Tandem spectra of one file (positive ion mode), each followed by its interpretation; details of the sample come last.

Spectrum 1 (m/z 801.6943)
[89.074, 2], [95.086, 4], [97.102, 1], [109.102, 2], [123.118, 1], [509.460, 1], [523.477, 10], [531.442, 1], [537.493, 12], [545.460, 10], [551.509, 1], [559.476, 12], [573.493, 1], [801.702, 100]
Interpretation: By mass alone: 97.102 C7H13+, 95.086 C7H11+. Formula: undetermined. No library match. Elutes at 13.3 min.

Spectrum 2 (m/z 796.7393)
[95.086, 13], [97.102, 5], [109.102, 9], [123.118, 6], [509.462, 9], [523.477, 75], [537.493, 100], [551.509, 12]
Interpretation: Best ion formula, uncertain: C49H98NO6+. This ion alone may not settle the call. Elutes at 13.0 min.

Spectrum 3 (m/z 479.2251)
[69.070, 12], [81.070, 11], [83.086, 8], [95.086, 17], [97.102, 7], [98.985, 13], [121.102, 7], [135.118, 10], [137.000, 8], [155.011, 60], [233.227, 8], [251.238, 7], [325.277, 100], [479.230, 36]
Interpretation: By mass alone: 121.102 C9H13+, 97.102 C7H13+, 95.086 C7H11+, 83.086 C6H11+, 81.070 C6H9+, 69.070 C5H9+. Formula: undetermined. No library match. Elutes at 8.8 min.

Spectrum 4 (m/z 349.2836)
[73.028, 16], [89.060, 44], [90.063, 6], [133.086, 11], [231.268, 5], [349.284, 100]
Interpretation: By mass alone: 89.060 C4H9O2+, 73.028 C3H5O2+. Formula: undetermined. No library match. Elutes at 10.9 min.

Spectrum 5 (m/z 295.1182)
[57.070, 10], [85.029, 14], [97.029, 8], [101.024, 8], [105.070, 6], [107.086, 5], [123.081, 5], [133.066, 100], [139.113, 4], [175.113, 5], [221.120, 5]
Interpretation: Mass differences fit C6H10O5 to 133.066. By mass alone: 107.086 C8H11+, 105.070 C8H9+, 101.024 C4H5O3+, 97.029 C5H5O2+, 85.029 C4H5O2+, 57.070 C4H9+. Formula: undetermined. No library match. Elutes at 9.2 min.

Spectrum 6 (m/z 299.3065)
[57.070, 14] = C4H9+, [72.081, 100] = C4H10N+, [81.070, 5] = C6H9+, [95.085, 8] = C7H11+, [282.280, 32], [299.307, 10] = C18H39N2O+ precursor
Interpretation: Likely formula C18H38N2O ([M+H]+, ion C18H39N2O+). Class: Fatty Acyls. Elutes at 9.0 min.
Candidates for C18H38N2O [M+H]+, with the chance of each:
- N-(4-aminobutyl)tetradecanamide, CCCCCCCCCCCCCC(=O)NCCCCN (0.30)
- other (0.70)

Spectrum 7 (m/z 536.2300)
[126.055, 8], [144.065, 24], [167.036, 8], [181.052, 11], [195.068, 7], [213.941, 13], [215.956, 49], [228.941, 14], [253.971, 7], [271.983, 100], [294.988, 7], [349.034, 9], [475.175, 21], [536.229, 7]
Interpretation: By mass alone: 144.065 C6H10NO3+, 126.055 C6H8NO2+. Formula: undetermined. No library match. Elutes at 10.4 min.

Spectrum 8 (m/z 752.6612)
[85.101, 6] = C6H13+, [87.044, 10] = C4H7O2+, [89.059, 100], [117.091, 22] = C6H13O2+, [131.070, 7] = C6H11O3+, [133.086, 80], [177.112, 19], [195.122, 9] = C8H19O5+, [221.139, 7], [239.149, 6] = C10H23O6+, [371.228, 21] = C16H35O9+, [563.505, 17], [663.894, 6], [752.654, 9] = C42H90NO9+ precursor
Interpretation: Best ion formula, uncertain: C42H90NO9+. Elutes at 12.1 min.
Candidates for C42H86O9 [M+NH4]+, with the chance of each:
- CCCCCCCCCCCCCCCCCCCCCCCCCCOCCOCCOCCOCCOCCOCCOCCOCCO (in silico) (0.19)
- other (0.81)

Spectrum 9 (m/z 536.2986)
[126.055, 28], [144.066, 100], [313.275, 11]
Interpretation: Tentative formulas, best first: C25H47NO9P+, score 0.65; C27H42N3O8+, score 0.11. Top candidate: [M+H]+ of C25H46NO9P. If C25H47NO9P+: assigned ions: 313.275 C19H37O3+, 144.066 C6H10NO3+, 126.055 C6H8NO2+. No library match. Elutes at 9.8 min.

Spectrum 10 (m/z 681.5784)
[115.087, 100] = C5H11N2O+, [116.071, 13] = C5H10NO2+, [333.293, 7], [351.304, 28] = C26H39+, [352.288, 10] = C24H36N2+•, [369.316, 16] = C26H41O+, [681.583, 24] = C40H77N2O6+ precursor
Interpretation: [M+H]+ of C40H76N2O6; a weak lead is CCCCCCCCCCCCCC(CC(=O)NC(CCCN)C(=O)O)OC(=O)CC(O)CCCCCCCC1CC1CCCCCC or something close to it. Class: Carboxylic acids and derivatives. Elutes at 10.0 min.
Candidates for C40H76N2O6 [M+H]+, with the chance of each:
- CCCCCCCCCCCCCC(CC(=O)NC(CCCN)C(=O)O)OC(=O)CC(O)CCCCCCCC1CC1CCCCCC (0.18)
- CCCCCCCCCCCCCC(CC(=O)NC(CCCN)C(=O)O)OC(=O)C(O)CCCCCCCCC1CC1CCCCCC (0.18)
- other (0.64)

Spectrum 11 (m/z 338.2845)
[69.070, 6] = C5H9+, [81.070, 6] = C6H9+, [84.044, 28], [91.054, 100] = C7H7+, [95.085, 6] = C7H11+, [113.970, 5], [338.285, 14] = C24H36N+ precursor
Interpretation: Best ion formula, uncertain: C24H36N+. Elutes at 9.6 min.

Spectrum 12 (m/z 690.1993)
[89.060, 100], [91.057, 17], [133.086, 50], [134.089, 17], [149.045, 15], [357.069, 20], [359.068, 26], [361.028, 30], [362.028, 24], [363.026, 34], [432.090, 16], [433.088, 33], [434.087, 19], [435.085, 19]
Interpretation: By mass alone: 89.060 C4H9O2+. Formula: undetermined. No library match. Elutes at 11.9 min.

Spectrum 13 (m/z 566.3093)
[81.070, 6] = C6H9+, [95.085, 4] = C7H11+, [97.101, 4] = C7H13+, [98.060, 9] = C5H8NO+, [107.085, 5] = C8H11+, [126.055, 24] = C6H8NO2+, [144.065, 100] = C6H10NO3+, [154.086, 5] = C8H12NO2+, [316.228, 9], [325.274, 100] = C20H37O3+, [492.295, 9]
Interpretation: Best ion formula, uncertain: C26H49NO10P+. Elutes at 8.6 min.
Candidates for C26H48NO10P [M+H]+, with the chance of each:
- CCCCCCCC=CCCCCCCCC(=O)OCC(O)COP(=O)(O)OCC(NC(=O)CC)C(=O)O (0.16)
- other (0.84)

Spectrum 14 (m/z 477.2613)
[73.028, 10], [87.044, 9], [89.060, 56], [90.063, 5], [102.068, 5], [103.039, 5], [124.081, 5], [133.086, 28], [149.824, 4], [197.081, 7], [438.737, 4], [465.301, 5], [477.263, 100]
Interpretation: Tentative formulas, best first: C23H42O8P+, score 0.64; C25H37N2O7+, score 0.15. Top candidate: [M+H]+ of C23H41O8P. If C23H42O8P+: peaks explained: 197.081 C10H13O4+, 103.039 C4H7O3+, 89.060 C4H9O2+, 87.044 C4H7O2+, 73.028 C3H5O2+. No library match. Elutes at 11.0 min.

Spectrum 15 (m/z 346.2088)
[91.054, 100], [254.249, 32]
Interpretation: Best ion formula, uncertain: C21H29O4+. The selected precursor is its M+1 isotope peak. Elutes at 8.4 min.

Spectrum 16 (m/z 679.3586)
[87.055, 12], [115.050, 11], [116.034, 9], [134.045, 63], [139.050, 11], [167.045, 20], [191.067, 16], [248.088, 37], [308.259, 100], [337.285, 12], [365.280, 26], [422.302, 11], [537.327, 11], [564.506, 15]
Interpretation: By mass alone: 139.050 C6H7N2O2+, 116.034 C4H6NO3+, 115.050 C4H7N2O2+, 87.055 C3H7N2O+. Formula: undetermined. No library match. Elutes at 9.6 min.

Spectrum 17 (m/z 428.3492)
[84.081, 100] = C5H10N+, [89.059, 13], [129.102, 11] = C6H13N2O+, [133.086, 7], [294.281, 9], [428.349, 10] = C23H46N3O4+ precursor
Interpretation: Best ion formula, uncertain: C23H46N3O4+. This ion alone may not settle the call. Elutes at 8.9 min.

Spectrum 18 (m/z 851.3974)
[89.125, 5], [131.864, 6], [325.794, 11], [437.197, 100] = C26H29O6+
Interpretation: Best ion formula, uncertain: C48H60NaO12+. Elutes at 9.2 min.

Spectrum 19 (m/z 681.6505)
[89.059, 7], [100.112, 37] = C6H14N+, [115.086, 12] = C5H11N2O+, [117.138, 5] = C6H17N2+, [133.085, 7], [364.357, 26] = C24H46NO+, [381.385, 100] = C24H49N2O+, [645.630, 57] = C42H81N2O2+ (loss of 2 H2O), [663.642, 6] = C42H83N2O3+ (loss of H2O)
Interpretation: [M+H]+ of C42H84N2O4; a weak lead is CCCCCCC(O)CCCCCCCCCCC(=O)NCCCCCCNC(=O)CCCCCCCCCCC(O)CCCCCC or something close to it. Class: Fatty Acyls. Elutes at 12.1 min.
Candidates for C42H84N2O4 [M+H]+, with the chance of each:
- CCCCCCC(O)CCCCCCCCCCC(=O)NCCCCCCNC(=O)CCCCCCCCCCC(O)CCCCCC (0.57)
- other (0.43)

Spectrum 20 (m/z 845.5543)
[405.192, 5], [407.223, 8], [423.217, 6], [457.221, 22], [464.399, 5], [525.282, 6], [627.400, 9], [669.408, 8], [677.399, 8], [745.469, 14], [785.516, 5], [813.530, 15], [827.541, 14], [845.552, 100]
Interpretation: Mass differences fit H2O to 827.541. Formula: undetermined. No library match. Elutes at 12.0 min.

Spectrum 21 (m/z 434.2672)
[83.085, 7] = C6H11+, [84.044, 34] = C4H6NO+, [89.060, 6], [96.044, 34] = C5H6NO+, [98.060, 10] = C5H8NO+, [109.029, 6] = C6H5O2+, [126.055, 37] = C6H8NO2+, [144.066, 100] = C6H10NO3+, [155.010, 21] = C3H8O5P+, [237.222, 10] = C16H29O+, [280.264, 9] = C18H34NO+, [320.257, 10] = C20H34NO2+, [350.270, 14] = C21H36NO3+ (loss of H5O3P), [360.255, 7]
Interpretation: Best ion formula, uncertain: C21H41NO6P+. This ion alone may not settle the call. Elutes at 9.7 min.

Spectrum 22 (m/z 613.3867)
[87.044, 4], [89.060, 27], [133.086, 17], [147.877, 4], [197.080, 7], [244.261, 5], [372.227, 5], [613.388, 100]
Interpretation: By mass alone: 89.060 C4H9O2+, 87.044 C4H7O2+. Tentative formulas, best first: C33H58O8P+, score 0.39. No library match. Elutes at 12.2 min.

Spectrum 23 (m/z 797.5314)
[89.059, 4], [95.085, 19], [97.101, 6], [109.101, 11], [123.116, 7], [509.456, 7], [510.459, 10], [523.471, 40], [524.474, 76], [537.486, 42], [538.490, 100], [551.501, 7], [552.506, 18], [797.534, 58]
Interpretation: By mass alone: 123.116 C9H15+, 109.101 C8H13+, 97.101 C7H13+, 95.085 C7H11+. Formula: undetermined. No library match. Elutes at 12.0 min.

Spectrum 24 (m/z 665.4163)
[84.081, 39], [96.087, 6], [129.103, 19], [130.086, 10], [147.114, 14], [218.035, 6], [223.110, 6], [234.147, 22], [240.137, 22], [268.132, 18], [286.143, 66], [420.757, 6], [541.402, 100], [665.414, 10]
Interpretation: By mass alone: 130.086 C6H12NO2+, 84.081 C5H10N+. Formula: undetermined. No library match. Elutes at 8.9 min.

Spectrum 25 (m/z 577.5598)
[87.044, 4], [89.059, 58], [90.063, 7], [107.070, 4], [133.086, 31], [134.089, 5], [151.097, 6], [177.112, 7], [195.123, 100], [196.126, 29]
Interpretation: Best ion formula, uncertain: C34H74NO5+. The selected precursor is its M+1 isotope peak. Elutes at 12.7 min.

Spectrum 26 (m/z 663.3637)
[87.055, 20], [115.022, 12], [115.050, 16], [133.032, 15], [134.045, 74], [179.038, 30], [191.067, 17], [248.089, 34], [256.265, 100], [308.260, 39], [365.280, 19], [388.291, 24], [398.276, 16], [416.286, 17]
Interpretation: By mass alone: 115.050 C4H7N2O2+, 87.055 C3H7N2O+. Formula: undetermined. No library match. Elutes at 10.0 min.

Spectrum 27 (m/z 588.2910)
[89.060, 28] = C4H9O2+, [120.966, 13], [133.086, 13], [166.047, 14] = C6H9NNaO3+, [195.003, 16] = C3H9NaO6P+, [264.024, 32] = C6H12NNaO7P+, [325.274, 45] = C20H37O3+, [365.267, 5], [427.222, 14] = C20H37NaO6P+, [445.233, 100] = C20H39NaO7P+, [588.292, 15] = C26H48NNaO10P+ precursor
Interpretation: Best ion formula, uncertain: C26H48NNaO10P+. Elutes at 9.2 min.
Candidates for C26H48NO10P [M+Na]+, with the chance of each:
- CCCCCCCC=CCCCCCCCC(=O)OCC(O)COP(=O)(O)OCC(NC(=O)CC)C(=O)O (0.13)
- CCCCC=CCCCCCCCC(=O)OCC(O)COP(=O)(O)OCC(NC(=O)CCCCC)C(=O)O (0.03)
- other (0.84)

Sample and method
Organism: Burkholderia
Acquired on: Orbitrap ID-X
Extract: methanol pellet extraction
Method: Orbitrap ID-X LC-MS/MS
Study: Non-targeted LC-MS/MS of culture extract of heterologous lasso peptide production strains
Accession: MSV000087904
